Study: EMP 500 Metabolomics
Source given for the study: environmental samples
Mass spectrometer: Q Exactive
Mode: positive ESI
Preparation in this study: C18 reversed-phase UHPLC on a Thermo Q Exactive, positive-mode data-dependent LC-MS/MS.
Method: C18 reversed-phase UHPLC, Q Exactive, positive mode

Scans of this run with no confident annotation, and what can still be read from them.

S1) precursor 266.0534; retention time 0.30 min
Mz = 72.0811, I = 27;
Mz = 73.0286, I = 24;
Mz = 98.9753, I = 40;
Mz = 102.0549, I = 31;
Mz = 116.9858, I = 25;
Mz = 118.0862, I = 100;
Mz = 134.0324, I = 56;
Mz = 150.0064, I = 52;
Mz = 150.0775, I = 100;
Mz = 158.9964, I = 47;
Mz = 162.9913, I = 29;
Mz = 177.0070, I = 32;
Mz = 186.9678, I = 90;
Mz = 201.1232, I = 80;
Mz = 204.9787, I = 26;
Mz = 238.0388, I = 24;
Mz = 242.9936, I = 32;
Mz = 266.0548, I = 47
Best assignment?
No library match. Formula: undetermined. Fragments with one fitting formula: 118.0862 C5H12NO2+, 102.0549 C4H8NO2+, 73.0286 C3H5O2+, 72.0811 C4H10N+.

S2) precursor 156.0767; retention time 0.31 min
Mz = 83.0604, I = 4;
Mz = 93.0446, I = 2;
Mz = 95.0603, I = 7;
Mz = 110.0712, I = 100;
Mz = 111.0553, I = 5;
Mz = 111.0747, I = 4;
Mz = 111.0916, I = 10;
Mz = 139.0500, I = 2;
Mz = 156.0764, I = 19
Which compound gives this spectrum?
[M+H]+ of C6H9N3O2, probably histidine, NC(Cc1c[nH]cn1)C(=O)O. Class: Carboxylic acids and derivatives. Estimated probability 0.71.
Annotated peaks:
156.0764: precursor
111.0553: C5H7N2O+ (loss of CH3NO)
110.0712: C5H8N3+ histidine immonium
95.0603: C5H7N2+ (loss of CH3NO2)
83.0604: C4H7N2+ (loss of C2H3NO2)
Structure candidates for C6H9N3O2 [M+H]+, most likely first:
histidine, NC(Cc1c[nH]cn1)C(=O)O, p=0.71
other, p=0.29

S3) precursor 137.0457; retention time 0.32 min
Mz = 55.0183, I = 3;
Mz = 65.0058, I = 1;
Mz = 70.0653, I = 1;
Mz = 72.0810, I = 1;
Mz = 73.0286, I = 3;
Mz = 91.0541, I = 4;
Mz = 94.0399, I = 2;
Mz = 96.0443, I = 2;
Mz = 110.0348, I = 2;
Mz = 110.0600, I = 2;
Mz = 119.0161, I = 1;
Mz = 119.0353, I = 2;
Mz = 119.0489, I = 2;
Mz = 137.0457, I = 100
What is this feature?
The ion is C5H5N4O+. This scan alone may not settle the call.

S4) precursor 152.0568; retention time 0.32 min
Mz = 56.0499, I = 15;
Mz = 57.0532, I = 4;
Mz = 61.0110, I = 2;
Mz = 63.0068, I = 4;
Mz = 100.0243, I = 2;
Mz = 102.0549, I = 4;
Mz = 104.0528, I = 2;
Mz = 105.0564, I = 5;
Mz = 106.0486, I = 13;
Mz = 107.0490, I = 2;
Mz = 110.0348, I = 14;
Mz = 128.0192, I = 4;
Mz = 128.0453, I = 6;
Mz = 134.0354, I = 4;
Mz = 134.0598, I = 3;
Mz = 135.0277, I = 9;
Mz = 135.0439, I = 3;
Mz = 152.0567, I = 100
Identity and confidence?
The ion is C5H6N5O+.

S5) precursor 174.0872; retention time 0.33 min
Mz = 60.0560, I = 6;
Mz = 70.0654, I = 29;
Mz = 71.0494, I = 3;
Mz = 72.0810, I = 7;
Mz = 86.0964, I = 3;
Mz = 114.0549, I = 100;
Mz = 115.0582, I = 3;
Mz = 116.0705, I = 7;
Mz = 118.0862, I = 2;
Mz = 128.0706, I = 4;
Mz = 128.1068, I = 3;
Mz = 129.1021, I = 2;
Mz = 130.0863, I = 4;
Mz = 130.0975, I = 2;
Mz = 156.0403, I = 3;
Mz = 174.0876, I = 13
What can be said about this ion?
[M+H]+ of C6H11N3O3; best candidate, uncertain: 2-oxoarginine, N=C(N)NCCCC(=O)C(=O)O. Estimated probability 0.53.
Annotated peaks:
174.0876: precursor
116.0705: C5H10NO2+ (loss of CH2N2O)
114.0549: C5H8NO2+ (loss of CH4N2O)
72.0810: C4H10N+
70.0654: C4H8N+
Structure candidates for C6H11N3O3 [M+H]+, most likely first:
2-oxoarginine, N=C(N)NCCCC(=O)C(=O)O, p=0.53
other, p=0.47

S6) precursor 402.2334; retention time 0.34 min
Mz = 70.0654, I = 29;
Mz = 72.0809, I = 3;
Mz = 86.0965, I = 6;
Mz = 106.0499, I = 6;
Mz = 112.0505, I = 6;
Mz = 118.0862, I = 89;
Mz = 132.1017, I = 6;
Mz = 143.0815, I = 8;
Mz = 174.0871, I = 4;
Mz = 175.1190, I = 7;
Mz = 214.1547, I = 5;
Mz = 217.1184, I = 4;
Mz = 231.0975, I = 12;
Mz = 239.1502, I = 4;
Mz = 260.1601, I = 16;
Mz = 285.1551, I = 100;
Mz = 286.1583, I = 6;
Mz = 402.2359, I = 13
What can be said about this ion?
Best ion formula, uncertain: C17H32N5O6+. Estimated probability 0.59.
Annotated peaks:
402.2359: precursor
285.1551: C12H21N4O4+
260.1601: C11H22N3O4+
231.0975: C9H15N2O5+
214.1547: C10H20N3O2+
175.1190: C6H15N4O2+
174.0871: C6H12N3O3+
143.0815: C6H11N2O2+
132.1017: C6H14NO2+
118.0862: C5H12NO2+
112.0505: C4H6N3O+
106.0499: C3H8NO3+
86.0965: C5H12N+
70.0654: C4H8N+

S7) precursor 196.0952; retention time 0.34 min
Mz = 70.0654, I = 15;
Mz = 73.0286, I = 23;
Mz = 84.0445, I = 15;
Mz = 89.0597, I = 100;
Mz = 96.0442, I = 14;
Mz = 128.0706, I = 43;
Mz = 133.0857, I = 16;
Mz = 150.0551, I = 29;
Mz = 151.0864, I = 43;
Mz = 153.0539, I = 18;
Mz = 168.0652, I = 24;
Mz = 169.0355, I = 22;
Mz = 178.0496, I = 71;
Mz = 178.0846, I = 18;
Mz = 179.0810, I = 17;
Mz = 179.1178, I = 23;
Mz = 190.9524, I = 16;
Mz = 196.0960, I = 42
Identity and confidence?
Best ion formula, uncertain: C10H14NO3+. This scan alone may not settle the call. Estimated probability 0.76.
Annotated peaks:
196.0960: precursor
168.0652: C8H10NO3+ (loss of C2H4)
153.0539: C8H9O3+ (loss of C2H5N)
150.0551: C8H8NO2+ (loss of C2H6O)
128.0706: C6H10NO2+ (loss of C4H4O)
96.0442: C5H6NO+
89.0597: C4H9O2+
84.0445: C4H6NO+
73.0286: C3H5O2+
70.0654: C4H8N+

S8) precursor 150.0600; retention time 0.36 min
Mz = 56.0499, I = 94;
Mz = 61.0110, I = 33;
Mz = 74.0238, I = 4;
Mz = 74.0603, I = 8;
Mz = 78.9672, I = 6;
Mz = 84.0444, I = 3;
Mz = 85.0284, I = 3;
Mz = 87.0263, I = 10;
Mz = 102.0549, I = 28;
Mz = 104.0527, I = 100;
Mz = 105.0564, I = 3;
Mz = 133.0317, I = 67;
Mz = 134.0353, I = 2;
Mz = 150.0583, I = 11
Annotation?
Ion C5H12NO2S+, likely [M+H]+ of C5H11NO2S; structure open. Class: Carboxylic acids and derivatives. Estimated probability 0.86.
Annotated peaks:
150.0583: precursor
133.0317: C5H9O2S+ (loss of NH3)
104.0527: C4H10NS+ (loss of CH2O2)
102.0549: C4H8NO2+ (loss of CH4S)
87.0263: C4H7S+ (loss of CH5NO2)
74.0603: C3H8NO+ (loss of C2H4OS)
74.0238: C2H4NO2+ (loss of C3H8S)
61.0110: C2H5S+ (loss of C3H7NO2)
56.0499: C3H6N+ (loss of C2H6O2S)
Structure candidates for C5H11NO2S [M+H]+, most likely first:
Methionine, CSCCC(N)C(=O)O, p=0.15
other, p=0.85

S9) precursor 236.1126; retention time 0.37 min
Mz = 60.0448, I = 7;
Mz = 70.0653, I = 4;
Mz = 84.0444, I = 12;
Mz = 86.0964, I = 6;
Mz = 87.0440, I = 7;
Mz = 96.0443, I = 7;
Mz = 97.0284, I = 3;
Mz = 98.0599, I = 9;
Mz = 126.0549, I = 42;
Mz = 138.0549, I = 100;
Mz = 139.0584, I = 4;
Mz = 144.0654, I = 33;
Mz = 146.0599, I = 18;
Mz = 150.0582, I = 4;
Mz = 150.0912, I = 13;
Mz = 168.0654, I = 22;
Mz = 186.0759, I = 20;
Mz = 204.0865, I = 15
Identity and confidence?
[M+H]+ of C9H17NO6; probably Methyl 2-acetamido-2-deoxy-glucopyranoside, COC1OC(CO)C(O)C(O)C1NC(C)=O or a near isomer. Class: Organooxygen compounds. Estimated probability 0.81.
Annotated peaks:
204.0865: C8H14NO5+ (loss of CH4O)
186.0759: C8H12NO4+ (loss of CH6O2)
168.0654: C8H10NO3+ (loss of CH8O3)
146.0599: C9H8NO+ (loss of H10O5)
144.0654: C6H10NO3+ (loss of C3H8O3)
138.0549: C7H8NO2+ (loss of C2H10O4)
126.0549: C6H8NO2+
98.0599: C5H8NO+
96.0443: C5H6NO+
87.0440: C4H7O2+
86.0964: C5H12N+
84.0444: C4H6NO+
60.0448: C2H6NO+
Structure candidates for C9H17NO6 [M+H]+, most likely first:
Methyl 2-acetamido-2-deoxy-glucopyranoside, COC1OC(CO)C(O)C(O)C1NC(C)=O, p=0.29
COC1OC(CO)C(O)C(NC(C)=O)C1O, p=0.04
COC1OC(C(O)CO)C(O)C1NC(C)=O, p=0.03
other, p=0.64

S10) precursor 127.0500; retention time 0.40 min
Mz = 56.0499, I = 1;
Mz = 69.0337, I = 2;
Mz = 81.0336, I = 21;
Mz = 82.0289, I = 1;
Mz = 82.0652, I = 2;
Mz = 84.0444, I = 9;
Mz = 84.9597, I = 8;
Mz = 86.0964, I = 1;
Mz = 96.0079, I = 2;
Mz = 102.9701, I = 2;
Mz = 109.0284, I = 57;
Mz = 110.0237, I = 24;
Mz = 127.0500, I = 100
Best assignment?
The ion is C5H7N2O2+.

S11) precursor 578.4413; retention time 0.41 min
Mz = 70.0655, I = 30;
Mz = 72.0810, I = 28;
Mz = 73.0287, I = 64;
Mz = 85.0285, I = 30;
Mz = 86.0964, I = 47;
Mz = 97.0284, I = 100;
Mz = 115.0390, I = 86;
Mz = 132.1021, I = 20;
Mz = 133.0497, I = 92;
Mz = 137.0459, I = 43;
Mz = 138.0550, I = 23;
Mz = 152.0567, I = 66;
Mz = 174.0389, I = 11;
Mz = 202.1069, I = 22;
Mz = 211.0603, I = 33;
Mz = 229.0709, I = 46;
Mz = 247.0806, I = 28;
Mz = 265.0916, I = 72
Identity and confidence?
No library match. Formula: undetermined. Fragments with one fitting formula: 132.1021 C6H14NO2+, 115.0390 C5H7O3+, 86.0964 C5H12N+, 85.0285 C4H5O2+, 73.0287 C3H5O2+, 72.0810 C4H10N+, 70.0655 C4H8N+.

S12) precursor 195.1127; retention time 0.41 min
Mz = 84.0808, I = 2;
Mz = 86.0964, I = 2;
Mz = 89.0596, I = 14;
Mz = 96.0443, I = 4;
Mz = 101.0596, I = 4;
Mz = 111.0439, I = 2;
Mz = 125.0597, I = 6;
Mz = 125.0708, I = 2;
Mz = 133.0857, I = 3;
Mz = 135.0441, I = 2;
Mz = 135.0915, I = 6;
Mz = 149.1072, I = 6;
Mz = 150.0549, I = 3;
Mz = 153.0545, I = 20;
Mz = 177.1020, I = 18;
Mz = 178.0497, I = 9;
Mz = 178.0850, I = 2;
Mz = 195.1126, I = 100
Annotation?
Ion C10H15N2O2+, likely [M+H]+ of C10H14N2O2; structure open. Estimated probability 0.80.
Annotated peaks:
195.1126: precursor
177.1020: C10H13N2O+ (loss of H2O)
150.0549: C8H8NO2+ (loss of C2H7N)
149.1072: C9H13N2+ (loss of CH2O2)
135.0915: C8H11N2+ (loss of C2H4O2)
135.0441: C8H7O2+ (loss of C2H8N2)
125.0708: C6H9N2O+ (loss of C4H6O)
125.0597: C7H9O2+ (loss of C3H6N2)
111.0439: C6H7O2+ (loss of C4H8N2)
101.0596: C5H9O2+ (loss of C5H6N2)
96.0443: C5H6NO+ (loss of C5H9NO)
86.0964: C5H12N+
84.0808: C5H10N+

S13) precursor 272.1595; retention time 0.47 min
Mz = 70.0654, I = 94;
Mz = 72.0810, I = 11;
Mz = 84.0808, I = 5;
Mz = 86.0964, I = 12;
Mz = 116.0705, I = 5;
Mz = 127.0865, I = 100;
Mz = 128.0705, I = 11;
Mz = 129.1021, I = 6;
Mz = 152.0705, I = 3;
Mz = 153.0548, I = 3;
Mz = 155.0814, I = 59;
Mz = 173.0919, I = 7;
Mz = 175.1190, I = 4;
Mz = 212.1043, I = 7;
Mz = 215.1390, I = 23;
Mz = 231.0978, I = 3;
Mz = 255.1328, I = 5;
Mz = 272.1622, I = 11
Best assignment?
Tentatively Gly-Pro-Val, CC(C)C(NC(=O)C1CCCN1C(=O)CN)C(=O)O or a related isomer (C12H21N3O4, [M+H]+). Class: Polypeptides. Estimated probability 0.67.
Annotated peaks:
272.1622: precursor
255.1328: C12H19N2O4+ (loss of NH3)
215.1390: C10H19N2O3+ (loss of C2H3NO)
173.0919: C7H13N2O3+ (loss of C5H9NO)
155.0814: C7H11N2O2+
129.1021: C6H13N2O+
128.0705: C6H10NO2+
127.0865: C6H11N2O+
116.0705: C5H10NO2+
86.0964: C5H12N+
84.0808: C5H10N+
72.0810: C4H10N+
70.0654: C4H8N+
Structure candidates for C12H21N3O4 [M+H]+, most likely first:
Gly-Pro-Val, CC(C)C(NC(=O)C1CCCN1C(=O)CN)C(=O)O, p=0.67
other, p=0.33

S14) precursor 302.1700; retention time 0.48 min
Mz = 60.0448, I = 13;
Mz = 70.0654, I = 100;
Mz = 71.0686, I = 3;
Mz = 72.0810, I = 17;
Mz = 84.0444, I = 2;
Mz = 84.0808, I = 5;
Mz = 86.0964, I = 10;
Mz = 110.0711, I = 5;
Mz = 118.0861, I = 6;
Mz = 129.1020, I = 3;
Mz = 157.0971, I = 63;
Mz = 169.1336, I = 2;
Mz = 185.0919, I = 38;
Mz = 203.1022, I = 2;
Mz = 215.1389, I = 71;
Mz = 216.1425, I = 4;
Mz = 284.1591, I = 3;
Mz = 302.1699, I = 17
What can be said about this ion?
[M+H]+ of C13H23N3O5; probably Ser-Pro-Val, CC(C)C(NC(=O)C1CCCN1C(=O)C(N)CO)C(=O)O or a near isomer. Class: Carboxylic acids and derivatives. Estimated probability 0.72.
Annotated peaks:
302.1699: precursor
215.1389: C10H19N2O3+ (loss of C3H5NO2)
185.0919: C8H13N2O3+
157.0971: C7H13N2O2+
118.0861: C5H12NO2+
110.0711: C5H8N3+
86.0964: C5H12N+
84.0808: C5H10N+
72.0810: C4H10N+
70.0654: C4H8N+
60.0448: C2H6NO+
Structure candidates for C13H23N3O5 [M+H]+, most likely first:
Ser-Pro-Val, CC(C)C(NC(=O)C1CCCN1C(=O)C(N)CO)C(=O)O, p=0.72
other, p=0.28

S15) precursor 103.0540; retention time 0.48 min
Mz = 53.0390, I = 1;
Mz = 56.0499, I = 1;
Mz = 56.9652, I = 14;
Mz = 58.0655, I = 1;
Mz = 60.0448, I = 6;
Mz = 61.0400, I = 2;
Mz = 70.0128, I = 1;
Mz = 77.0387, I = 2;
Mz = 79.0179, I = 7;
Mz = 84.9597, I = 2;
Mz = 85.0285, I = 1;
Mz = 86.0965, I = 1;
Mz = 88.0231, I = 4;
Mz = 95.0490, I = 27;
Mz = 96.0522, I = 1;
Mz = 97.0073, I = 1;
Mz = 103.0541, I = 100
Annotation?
The ion is C8H7+. This scan alone may not settle the call.

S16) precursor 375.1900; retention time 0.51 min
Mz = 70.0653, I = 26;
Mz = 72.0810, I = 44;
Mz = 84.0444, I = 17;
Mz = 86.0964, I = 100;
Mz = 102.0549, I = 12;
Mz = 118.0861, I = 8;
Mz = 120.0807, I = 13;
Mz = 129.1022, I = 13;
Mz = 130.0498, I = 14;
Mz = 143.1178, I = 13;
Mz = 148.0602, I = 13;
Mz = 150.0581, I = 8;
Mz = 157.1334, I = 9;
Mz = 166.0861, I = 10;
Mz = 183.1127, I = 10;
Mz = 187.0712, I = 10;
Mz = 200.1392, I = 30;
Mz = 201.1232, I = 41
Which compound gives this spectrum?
Best ion formula, uncertain: C20H27N2O5+. This scan alone may not settle the call. Estimated probability 0.58.
Annotated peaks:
201.1232: C9H17N2O3+
187.0712: C7H11N2O4+
183.1127: C9H15N2O2+
166.0861: C9H12NO2+
157.1334: C8H17N2O+
148.0602: C5H10NO4+
143.1178: C7H15N2O+
130.0498: C5H8NO3+
129.1022: C6H13N2O+
120.0807: C8H10N+
118.0861: C5H12NO2+
102.0549: C4H8NO2+
86.0964: C5H12N+
84.0444: C4H6NO+
72.0810: C4H10N+
70.0653: C4H8N+

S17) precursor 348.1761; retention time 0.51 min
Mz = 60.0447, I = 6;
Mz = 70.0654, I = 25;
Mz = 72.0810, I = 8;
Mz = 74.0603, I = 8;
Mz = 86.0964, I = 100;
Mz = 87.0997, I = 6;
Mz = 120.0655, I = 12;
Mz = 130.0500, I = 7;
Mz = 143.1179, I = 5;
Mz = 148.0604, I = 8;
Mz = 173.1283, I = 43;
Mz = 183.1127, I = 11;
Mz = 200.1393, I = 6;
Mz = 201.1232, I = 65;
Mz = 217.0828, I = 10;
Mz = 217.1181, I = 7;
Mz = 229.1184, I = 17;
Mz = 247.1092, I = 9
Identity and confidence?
Tentatively Ile-Asp-Thr, CCC(C)C(N)C(=O)NC(CC(=O)O)C(=O)NC(C(=O)O)C(C)O or a related isomer (C14H25N3O7, [M+H]+). Class: Polypeptides. Estimated probability 0.52.
Annotated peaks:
229.1184: C10H17N2O4+
217.1181: C9H17N2O4+
217.0828: C8H13N2O5+
201.1232: C9H17N2O3+
200.1393: C9H18N3O2+
183.1127: C9H15N2O2+
173.1283: C8H17N2O2+
148.0604: C5H10NO4+
143.1179: C7H15N2O+
130.0500: C5H8NO3+
120.0655: C4H10NO3+
86.0964: C5H12N+
74.0603: C3H8NO+
72.0810: C4H10N+
70.0654: C4H8N+
60.0447: C2H6NO+
Structure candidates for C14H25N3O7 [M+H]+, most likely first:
Ile-Asp-Thr, CCC(C)C(N)C(=O)NC(CC(=O)O)C(=O)NC(C(=O)O)C(C)O, p=0.35
Leu-Asp-Thr, CC(C)CC(N)C(=O)NC(CC(=O)O)C(=O)NC(C(=O)O)C(C)O, p=0.05
other, p=0.60

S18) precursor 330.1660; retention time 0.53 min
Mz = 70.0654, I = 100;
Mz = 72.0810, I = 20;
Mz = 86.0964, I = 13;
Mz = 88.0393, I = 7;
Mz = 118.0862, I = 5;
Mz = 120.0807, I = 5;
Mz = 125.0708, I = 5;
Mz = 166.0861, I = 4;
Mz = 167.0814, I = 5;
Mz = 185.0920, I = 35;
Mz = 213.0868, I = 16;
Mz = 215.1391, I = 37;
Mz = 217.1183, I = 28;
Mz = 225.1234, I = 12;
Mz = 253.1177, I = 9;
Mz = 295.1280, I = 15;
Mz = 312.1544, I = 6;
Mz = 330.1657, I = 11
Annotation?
Tentatively Asp-Pro-Val, CC(C)C(NC(=O)C1CCCN1C(=O)C(N)CC(=O)O)C(=O)O or a related isomer (C14H23N3O6, [M+H]+). Class: Carboxylic acids and derivatives. Estimated probability 0.65.
Annotated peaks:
330.1657: precursor
312.1544: C14H22N3O5+ (loss of H2O)
295.1280: C14H19N2O5+ (loss of H2O + NH3)
253.1177: C12H17N2O4+ (loss of C2H7NO2)
225.1234: C11H17N2O3+
217.1183: C9H17N2O4+
215.1391: C10H19N2O3+
213.0868: C9H13N2O4+
185.0920: C8H13N2O3+
167.0814: C8H11N2O2+
166.0861: C9H12NO2+
125.0708: C6H9N2O+
120.0807: C8H10N+
118.0862: C5H12NO2+
88.0393: C3H6NO2+
86.0964: C5H12N+
72.0810: C4H10N+
70.0654: C4H8N+
Structure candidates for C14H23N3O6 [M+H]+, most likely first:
Asp-Pro-Val, CC(C)C(NC(=O)C1CCCN1C(=O)C(N)CC(=O)O)C(=O)O, p=0.65
other, p=0.35

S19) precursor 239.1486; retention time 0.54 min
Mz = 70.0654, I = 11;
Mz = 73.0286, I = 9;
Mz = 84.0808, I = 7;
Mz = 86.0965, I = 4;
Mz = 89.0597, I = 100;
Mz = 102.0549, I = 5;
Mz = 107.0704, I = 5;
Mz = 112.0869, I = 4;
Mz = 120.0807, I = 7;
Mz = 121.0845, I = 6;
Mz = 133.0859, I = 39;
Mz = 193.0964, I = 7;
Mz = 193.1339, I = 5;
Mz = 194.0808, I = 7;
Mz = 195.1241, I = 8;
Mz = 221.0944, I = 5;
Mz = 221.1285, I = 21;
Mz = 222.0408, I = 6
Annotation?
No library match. Formula: undetermined. Fragments with one fitting formula: 120.0807 C8H10N+, 89.0597 C4H9O2+, 84.0808 C5H10N+, 70.0654 C4H8N+.

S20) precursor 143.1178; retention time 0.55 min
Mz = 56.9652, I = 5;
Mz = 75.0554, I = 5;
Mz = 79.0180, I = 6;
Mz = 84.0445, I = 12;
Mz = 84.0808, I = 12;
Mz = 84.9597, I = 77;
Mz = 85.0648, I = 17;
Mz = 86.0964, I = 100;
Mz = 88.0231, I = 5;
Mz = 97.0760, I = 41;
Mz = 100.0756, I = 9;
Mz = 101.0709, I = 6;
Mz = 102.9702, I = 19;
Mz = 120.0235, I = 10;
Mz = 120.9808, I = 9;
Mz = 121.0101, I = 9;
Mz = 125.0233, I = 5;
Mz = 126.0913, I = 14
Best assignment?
Best ion formula, uncertain: C7H15N2O+. Estimated probability 0.81.
Annotated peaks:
126.0913: C7H12NO+ (loss of NH3)
101.0709: C4H9N2O+ (loss of C3H6)
100.0756: C5H10NO+ (loss of C2H5N)
97.0760: C5H9N2+ (loss of C2H6O)
86.0964: C5H12N+ (loss of C2H3NO)
85.0648: C5H9O+ (loss of C2H6N2)
84.0808: C5H10N+ (loss of C2H5NO)
84.0445: C4H6NO+ (loss of C3H9N)
75.0554: C2H7N2O+ (loss of C5H8)

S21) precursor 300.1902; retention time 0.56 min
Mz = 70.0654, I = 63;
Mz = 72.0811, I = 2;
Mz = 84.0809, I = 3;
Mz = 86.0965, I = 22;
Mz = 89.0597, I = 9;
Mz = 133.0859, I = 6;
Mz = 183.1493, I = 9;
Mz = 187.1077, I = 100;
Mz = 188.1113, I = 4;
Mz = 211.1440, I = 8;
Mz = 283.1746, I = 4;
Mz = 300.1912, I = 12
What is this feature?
Ion C14H26N3O4+, likely [M+H]+ of C14H25N3O4; structure open. Class: Carboxylic acids and derivatives. Estimated probability 1.00.
Annotated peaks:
300.1912: precursor
211.1440: C11H19N2O2+ (loss of C3H7NO2)
187.1077: C8H15N2O3+
183.1493: C10H19N2O+
86.0965: C5H12N+
70.0654: C4H8N+
Structure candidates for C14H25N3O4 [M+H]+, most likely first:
Ile-Pro-Ala, CCC(C)C(N)C(=O)N1CCCC1C(=O)NC(C)C(=O)O, p=0.16
Leu-Pro-Ala, CC(C)CC(N)C(=O)N1CCCC1C(=O)NC(C)C(=O)O, p=0.11
other, p=0.73

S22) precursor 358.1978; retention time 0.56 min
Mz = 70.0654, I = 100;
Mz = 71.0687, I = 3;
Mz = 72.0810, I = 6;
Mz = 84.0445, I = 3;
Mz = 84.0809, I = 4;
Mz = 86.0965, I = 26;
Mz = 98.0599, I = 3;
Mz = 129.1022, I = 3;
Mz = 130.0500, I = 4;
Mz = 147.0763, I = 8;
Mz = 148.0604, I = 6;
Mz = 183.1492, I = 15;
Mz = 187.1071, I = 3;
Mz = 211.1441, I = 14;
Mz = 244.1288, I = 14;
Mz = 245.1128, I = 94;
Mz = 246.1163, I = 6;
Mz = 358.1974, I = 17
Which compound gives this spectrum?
Tentatively Ile-Pro-Glu, CCC(C)C(N)C(=O)N1CCCC1C(=O)NC(CCC(=O)O)C(=O)O or a related isomer (C16H27N3O6, [M+H]+). Estimated probability 0.53.
Annotated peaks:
358.1974: precursor
245.1128: C10H17N2O5+
244.1288: C10H18N3O4+
211.1441: C11H19N2O2+
183.1492: C10H19N2O+
148.0604: C5H10NO4+
147.0763: C5H11N2O3+
130.0500: C5H8NO3+
86.0965: C5H12N+
84.0809: C5H10N+
72.0810: C4H10N+
70.0654: C4H8N+
Structure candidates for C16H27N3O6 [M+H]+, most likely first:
Ile-Pro-Glu, CCC(C)C(N)C(=O)N1CCCC1C(=O)NC(CCC(=O)O)C(=O)O, p=0.13
Leu-Pro-Glu, CC(C)CC(N)C(=O)N1CCCC1C(=O)NC(CCC(=O)O)C(=O)O, p=0.10
other, p=0.77

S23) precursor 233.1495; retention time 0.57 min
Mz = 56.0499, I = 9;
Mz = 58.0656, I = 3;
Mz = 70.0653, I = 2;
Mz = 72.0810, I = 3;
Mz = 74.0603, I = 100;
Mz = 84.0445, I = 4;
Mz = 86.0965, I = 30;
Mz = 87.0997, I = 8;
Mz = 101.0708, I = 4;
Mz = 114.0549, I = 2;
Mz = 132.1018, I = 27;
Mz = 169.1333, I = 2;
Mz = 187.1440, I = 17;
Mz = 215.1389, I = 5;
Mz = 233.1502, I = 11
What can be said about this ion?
Ion C10H21N2O4+, likely [M+H]+ of C10H20N2O4; structure open. Class: Carboxylic acids and derivatives. Estimated probability 0.98.
Annotated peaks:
233.1502: precursor
215.1389: C10H19N2O3+ (loss of H2O)
187.1440: C9H19N2O2+ (loss of CH2O2)
132.1018: C6H14NO2+
86.0965: C5H12N+
74.0603: C3H8NO+
56.0499: C3H6N+
Structure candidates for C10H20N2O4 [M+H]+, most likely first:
Threonylleucine, CC(C)CC(NC(=O)C(N)C(C)O)C(=O)O, p=0.30
Thr-Ile, CCC(C)C(NC(=O)C(N)C(C)O)C(=O)O, p=0.10
other, p=0.60

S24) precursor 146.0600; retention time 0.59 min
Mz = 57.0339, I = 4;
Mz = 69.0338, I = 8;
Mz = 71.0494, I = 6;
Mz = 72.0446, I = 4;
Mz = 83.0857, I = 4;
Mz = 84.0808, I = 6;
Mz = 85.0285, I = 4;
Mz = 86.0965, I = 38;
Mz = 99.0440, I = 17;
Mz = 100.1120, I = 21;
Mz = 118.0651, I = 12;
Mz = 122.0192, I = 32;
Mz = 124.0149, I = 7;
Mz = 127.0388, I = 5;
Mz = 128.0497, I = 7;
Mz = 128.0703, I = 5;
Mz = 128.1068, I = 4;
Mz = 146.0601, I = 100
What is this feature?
Best ion formula, uncertain: C9H8NO+.

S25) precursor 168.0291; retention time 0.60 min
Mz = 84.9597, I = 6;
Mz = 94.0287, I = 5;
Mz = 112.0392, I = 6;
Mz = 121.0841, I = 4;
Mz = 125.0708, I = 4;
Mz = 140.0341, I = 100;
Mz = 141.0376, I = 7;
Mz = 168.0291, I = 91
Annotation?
[M+H]+ of C7H5NO4; best candidate, uncertain: 2,6-Pyridinedicarboxylic acid, O=C(O)c1cccc(C(=O)O)n1. Class: Pyridines and derivatives. Estimated probability 0.51.
Annotated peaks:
168.0291: precursor
140.0341: C6H6NO3+ (loss of CO)
112.0392: C5H6NO2+ (loss of C2O2)
94.0287: C5H4NO+ (loss of C2H2O3)
Structure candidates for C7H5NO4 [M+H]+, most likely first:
2,6-Pyridinedicarboxylic acid, O=C(O)c1cccc(C(=O)O)n1, p=0.51
6-formyl-5-hydroxypyridine-2-carboxylic acid, O=Cc1nc(C(=O)O)ccc1O, p=0.05
6-formyl-4-oxo-1H-pyridine-2-carboxylic acid, O=Cc1cc(=O)cc(C(=O)O)[nH]1, p=0.03
other, p=0.41
